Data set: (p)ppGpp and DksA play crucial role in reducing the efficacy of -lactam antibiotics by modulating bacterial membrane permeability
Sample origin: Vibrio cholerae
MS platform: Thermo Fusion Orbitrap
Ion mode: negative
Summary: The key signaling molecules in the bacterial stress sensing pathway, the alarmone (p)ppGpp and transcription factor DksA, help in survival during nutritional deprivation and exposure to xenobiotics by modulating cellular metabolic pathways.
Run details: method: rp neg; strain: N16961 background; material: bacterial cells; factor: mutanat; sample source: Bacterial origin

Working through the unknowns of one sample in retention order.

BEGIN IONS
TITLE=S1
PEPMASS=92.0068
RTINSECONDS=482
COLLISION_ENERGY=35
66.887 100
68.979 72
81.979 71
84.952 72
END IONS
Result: Likely inorganic or metal-containing ion. Estimated probability 0.65.

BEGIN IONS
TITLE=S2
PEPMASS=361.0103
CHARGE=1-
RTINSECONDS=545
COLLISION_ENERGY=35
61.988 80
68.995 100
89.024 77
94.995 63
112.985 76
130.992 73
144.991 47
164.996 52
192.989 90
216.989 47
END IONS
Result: Formula: undetermined. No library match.

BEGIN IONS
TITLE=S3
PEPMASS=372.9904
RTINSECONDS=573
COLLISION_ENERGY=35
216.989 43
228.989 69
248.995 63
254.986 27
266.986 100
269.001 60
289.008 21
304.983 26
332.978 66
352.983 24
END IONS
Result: Mass differences fit HF to 352.983. Formula: undetermined. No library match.
